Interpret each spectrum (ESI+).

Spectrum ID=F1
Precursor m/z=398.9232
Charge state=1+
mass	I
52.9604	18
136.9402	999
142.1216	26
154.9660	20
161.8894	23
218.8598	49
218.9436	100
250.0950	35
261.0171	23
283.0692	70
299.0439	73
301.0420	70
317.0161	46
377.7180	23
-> Likely inorganic or metal-containing ion. Confidence 0.80. Elutes at 0.4 min. Energy setting: 30.

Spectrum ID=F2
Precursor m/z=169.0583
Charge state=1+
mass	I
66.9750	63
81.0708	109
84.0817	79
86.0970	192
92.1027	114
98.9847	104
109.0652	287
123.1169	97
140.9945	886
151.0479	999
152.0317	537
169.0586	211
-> Ion formula C5H10N2NaO3+; adduct and structure open. This scan alone may not settle the call. Elutes at 0.4 min. Energy setting: 30.

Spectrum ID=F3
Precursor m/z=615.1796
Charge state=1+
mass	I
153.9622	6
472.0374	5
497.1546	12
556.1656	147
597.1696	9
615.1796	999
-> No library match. Formula candidates: C27H30F3N2O11+ (100% of fragment height); C30H29F2N2O10+ (100% of fragment height); C31H33FO10P+ (100% of fragment height). Elutes at 0.4 min. Energy setting: 30.

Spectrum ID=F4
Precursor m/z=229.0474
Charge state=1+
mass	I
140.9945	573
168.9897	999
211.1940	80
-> Best ion formula, uncertain: C6H14O7P+. Confidence 0.81. The spectrum may be mixed. Elutes at 0.6 min. Energy setting: 30.
Assigned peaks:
- 140.9945: C2H6O5P+ loss of C4H8O2
- 168.9897: C3H6O6P+ loss of C3H8O

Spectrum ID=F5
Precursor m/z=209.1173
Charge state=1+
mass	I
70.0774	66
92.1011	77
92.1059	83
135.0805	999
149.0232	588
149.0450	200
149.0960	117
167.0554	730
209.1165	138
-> Ion formula C12H17O3+; adduct and structure open. May be an in-source fragment. Much of the strong signal is not assigned to this ion. The spectrum may be mixed. Elutes at 0.5 min. Energy setting: 30.

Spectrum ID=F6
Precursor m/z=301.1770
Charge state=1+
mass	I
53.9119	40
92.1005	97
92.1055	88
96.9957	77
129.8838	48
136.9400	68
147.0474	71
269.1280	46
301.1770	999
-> Best ion formula, uncertain: C17H26NaO3+. Another ion of the same compound would help confirm this. Elutes at 0.6 min. Energy setting: 30.

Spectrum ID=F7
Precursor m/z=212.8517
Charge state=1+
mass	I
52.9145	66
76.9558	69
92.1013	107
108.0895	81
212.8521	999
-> Likely inorganic or metal-containing ion. This scan alone may not settle the call. Confidence 0.78. Elutes at 0.4 min. Energy setting: 30.

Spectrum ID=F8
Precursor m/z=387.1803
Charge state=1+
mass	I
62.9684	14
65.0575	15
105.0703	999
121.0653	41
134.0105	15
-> Best ion formula, uncertain: C22H27O6+. Confidence 0.64. Elutes at 0.5 min. Energy setting: 30.
Assigned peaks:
- 105.0703: C8H9+
- 121.0653: C8H9O+

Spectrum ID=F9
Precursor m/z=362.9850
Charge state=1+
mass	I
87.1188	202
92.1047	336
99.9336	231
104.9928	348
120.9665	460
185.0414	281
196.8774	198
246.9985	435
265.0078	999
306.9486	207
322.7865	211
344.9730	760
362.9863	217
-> C6H14NaO12P2+; most likely C6H14O12P2 as [M+Na]+. No structure assigned. Elutes at 0.4 min. Energy setting: 30.

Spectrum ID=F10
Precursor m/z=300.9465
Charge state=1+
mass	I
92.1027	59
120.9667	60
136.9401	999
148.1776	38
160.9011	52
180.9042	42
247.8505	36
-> Reads as salt cluster ion (C6H9O6Na2K2+). Confidence 0.97. Elutes at 0.5 min. Energy setting: 30.

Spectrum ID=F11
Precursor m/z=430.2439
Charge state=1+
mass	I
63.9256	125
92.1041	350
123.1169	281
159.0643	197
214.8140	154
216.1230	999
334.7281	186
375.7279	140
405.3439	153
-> Ion formula C21H36NO8+; adduct and structure open. This scan alone may not settle the call. Elutes at 0.6 min. Energy setting: 30.

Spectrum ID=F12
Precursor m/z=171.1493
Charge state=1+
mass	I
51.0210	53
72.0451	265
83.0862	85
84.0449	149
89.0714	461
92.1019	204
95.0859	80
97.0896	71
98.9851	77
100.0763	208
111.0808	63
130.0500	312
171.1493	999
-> [M+H]+ of C9H18N2O; a weak lead is 3-Cyclohexyl-1,1-dimethylurea, CN(C)C(=O)NC1CCCCC1 or something close to it. Confidence 0.54. The spectrum may be mixed. Elutes at 0.5 min. Energy setting: 30.
Assigned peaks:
- 72.0451: C3H6NO+ loss of C6H13N
- 83.0862: C6H11+ loss of C3H8N2O
- 84.0449: C4H6NO+ loss of C5H13N
- 89.0714: C3H9N2O+ loss of C6H10
- 95.0859: C7H11+ loss of C2H8N2O
- 100.0763: C5H10NO+ loss of C4H9N
- 111.0808: C7H11O+ loss of C2H8N2
- 171.1493: C9H19N2O+ precursor
Chance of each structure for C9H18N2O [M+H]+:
- 0.37 3-Cyclohexyl-1,1-dimethylurea, CN(C)C(=O)NC1CCCCC1
- 0.63 other

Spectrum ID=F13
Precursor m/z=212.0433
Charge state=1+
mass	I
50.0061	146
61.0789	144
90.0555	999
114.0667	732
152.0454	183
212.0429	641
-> Likely Phosphocreatine, CN(CC(=O)O)C(=N)NP(=O)(O)O (C4H10N3O5P, [M+H]+). Class: Carboxylic acids and derivatives. Confidence 0.71. Elutes at 0.5 min. Energy setting: 30.
Assigned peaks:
- 90.0555: C3H8NO2+
- 114.0667: C4H8N3O+ loss of H3PO4
- 212.0429: C4H11N3O5P+ precursor
Chance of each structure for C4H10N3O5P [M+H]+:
- 0.71 Phosphocreatine, CN(CC(=O)O)C(=N)NP(=O)(O)O
- 0.04 3-[[amino-(phosphonoamino)methylidene]amino]propanoic acid, NC(=NCCC(=O)O)NP(=O)(O)O
- 0.25 other

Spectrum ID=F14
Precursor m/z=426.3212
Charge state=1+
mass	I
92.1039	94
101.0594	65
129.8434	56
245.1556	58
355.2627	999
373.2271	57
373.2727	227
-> Ion formula C24H44NO5+; adduct and structure open. This scan alone may not settle the call. Elutes at 0.5 min. Energy setting: 30.

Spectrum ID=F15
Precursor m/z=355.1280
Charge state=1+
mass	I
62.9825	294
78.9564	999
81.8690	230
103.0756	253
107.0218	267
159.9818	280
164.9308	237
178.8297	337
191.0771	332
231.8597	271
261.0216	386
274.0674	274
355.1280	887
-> Best ion formula, uncertain: C17H25KNaO4+. Another ion of the same compound would help confirm this. Much of the strong signal is not assigned to this ion. Elutes at 0.4 min. Energy setting: 30.

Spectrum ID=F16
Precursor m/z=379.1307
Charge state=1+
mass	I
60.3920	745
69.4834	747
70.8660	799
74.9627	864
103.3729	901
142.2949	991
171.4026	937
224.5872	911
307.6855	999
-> Best ion formula, uncertain: C21H24KO4+. Another ion of the same compound would help confirm this. Much of the strong signal is not assigned to this ion. The spectrum may be mixed. Elutes at 0.4 min. Energy setting: 30.

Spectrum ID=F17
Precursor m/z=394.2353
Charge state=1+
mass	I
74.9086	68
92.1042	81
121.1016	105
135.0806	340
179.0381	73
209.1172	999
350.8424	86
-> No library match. Formula: undetermined. Low-mass fragments fit 135.0806 C9H11O+, 121.1016 C9H13+. Elutes at 0.4 min. Energy setting: 30.

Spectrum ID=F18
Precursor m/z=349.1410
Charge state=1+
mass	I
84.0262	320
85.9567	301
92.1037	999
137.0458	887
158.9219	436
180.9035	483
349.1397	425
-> Best ion formula, uncertain: C17H26KO5+. Another ion of the same compound would help confirm this. Much of the strong signal is not assigned to this ion. Elutes at 0.4 min. Energy setting: 30.

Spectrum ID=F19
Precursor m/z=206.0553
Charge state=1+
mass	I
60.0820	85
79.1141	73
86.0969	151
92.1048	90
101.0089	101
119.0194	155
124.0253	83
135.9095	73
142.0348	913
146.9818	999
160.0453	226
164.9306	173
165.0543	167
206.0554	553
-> Ion formula C5H14NNaO4P+; adduct and structure open. Another ion of the same compound would help confirm this. Elutes at 0.4 min. Energy setting: 30.

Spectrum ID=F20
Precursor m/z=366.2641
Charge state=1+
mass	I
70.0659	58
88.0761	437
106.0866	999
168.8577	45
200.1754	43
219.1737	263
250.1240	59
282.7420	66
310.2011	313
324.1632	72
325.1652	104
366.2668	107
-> Tentatively CC(C)(C)c1cc(CCC(=O)N(CCO)CCO)cc(C(C)(C)C)c1O (C21H35NO4, [M+H]+). Class: Benzene and substituted derivatives. Confidence 0.56. Elutes at 0.6 min. Energy setting: 30.
Assigned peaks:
- 70.0659: C4H8N+
- 88.0761: C4H10NO+
- 106.0866: C4H12NO2+
- 366.2668: C21H36NO4+ precursor
Chance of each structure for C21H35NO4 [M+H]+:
- 0.56 CC(C)(C)c1cc(CCC(=O)N(CCO)CCO)cc(C(C)(C)C)c1O
- 0.44 other

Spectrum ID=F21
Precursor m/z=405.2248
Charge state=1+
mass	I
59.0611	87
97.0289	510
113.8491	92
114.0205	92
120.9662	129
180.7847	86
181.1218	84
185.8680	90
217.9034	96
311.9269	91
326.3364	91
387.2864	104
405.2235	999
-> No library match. Formula: undetermined. Low-mass fragments fit 97.0289 C5H5O2+, 59.0611 C2H7N2+. Elutes at 0.4 min. Energy setting: 30.

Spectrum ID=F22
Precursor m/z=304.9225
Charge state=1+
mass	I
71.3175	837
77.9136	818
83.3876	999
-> Best ion formula, uncertain: C3H8KO10P2+. Another ion of the same compound would help confirm this. Much of the strong signal is not assigned to this ion. Elutes at 0.5 min. Energy setting: 30.

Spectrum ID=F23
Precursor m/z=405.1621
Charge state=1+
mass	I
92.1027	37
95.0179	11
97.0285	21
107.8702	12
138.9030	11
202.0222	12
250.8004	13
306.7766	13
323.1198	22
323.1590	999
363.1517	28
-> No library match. Formula candidates: C15H25N4O9+ (68% of fragment height). Elutes at 0.6 min. Energy setting: 30.

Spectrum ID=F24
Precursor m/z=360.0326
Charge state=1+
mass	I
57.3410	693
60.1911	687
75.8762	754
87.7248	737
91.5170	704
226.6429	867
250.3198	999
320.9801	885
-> Ion formula C11H15KNO10+; adduct and structure open. Another ion of the same compound would help confirm this. Much of the strong signal is not assigned to this ion. Elutes at 0.4 min. Energy setting: 30.

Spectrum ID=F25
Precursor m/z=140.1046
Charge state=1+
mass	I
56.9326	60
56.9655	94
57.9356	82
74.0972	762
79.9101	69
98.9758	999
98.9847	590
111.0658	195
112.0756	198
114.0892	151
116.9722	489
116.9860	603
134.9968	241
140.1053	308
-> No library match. Formula: undetermined. Low-mass fragments fit 74.0972 C4H12N+. The spectrum may be mixed. Elutes at 0.5 min. Energy setting: 30.

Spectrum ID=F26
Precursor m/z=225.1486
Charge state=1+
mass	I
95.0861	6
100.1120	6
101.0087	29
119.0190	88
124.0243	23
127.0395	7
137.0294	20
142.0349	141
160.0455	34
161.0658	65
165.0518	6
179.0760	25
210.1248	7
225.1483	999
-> Best ion formula, uncertain: C13H21O3+. The call may need more than this one scan. Elutes at 0.5 min. Energy setting: 30.

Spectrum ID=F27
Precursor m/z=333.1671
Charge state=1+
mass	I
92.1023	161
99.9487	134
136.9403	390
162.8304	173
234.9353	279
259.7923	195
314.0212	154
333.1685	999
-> Best ion formula, uncertain: C17H26NaO5+. Another ion of the same compound would help confirm this. Much of the strong signal is not assigned to this ion. The spectrum may be mixed. Elutes at 0.4 min. Energy setting: 30.

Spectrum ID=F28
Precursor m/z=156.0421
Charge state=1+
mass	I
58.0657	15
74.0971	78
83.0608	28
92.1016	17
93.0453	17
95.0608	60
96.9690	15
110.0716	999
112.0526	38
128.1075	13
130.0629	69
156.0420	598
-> Best ion formula, uncertain: C3H11NO4P+. The call may need more than this one scan. Much of the strong signal is not assigned to this ion. Elutes at 0.4 min. Energy setting: 30.

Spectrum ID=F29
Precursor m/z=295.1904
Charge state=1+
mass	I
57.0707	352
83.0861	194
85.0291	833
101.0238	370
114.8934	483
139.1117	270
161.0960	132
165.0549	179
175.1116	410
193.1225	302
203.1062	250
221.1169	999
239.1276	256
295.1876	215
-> C17H27O4+; most likely C17H26O4 as [M+H]+. No structure assigned. Confidence 0.86. Elutes at 0.4 min. Energy setting: 30.
Assigned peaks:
- 57.0707: C4H9+
- 83.0861: C6H11+
- 85.0291: C4H5O2+
- 101.0238: C4H5O3+
- 139.1117: C9H15O+
- 161.0960: C11H13O+
- 165.0549: C9H9O3+
- 175.1116: C12H15O+
- 193.1225: C12H17O2+
- 239.1276: C13H19O4+ loss of C4H8

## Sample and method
Sample origin: Homo sapiens
MS platform: Thermo Q Exactive Orbitrap
Extract: MeOH:MeCN:H2O (5:3:2)
Method: lipidomics, positive mode
Material: cultured CD34+-derived reticulocytes
Project: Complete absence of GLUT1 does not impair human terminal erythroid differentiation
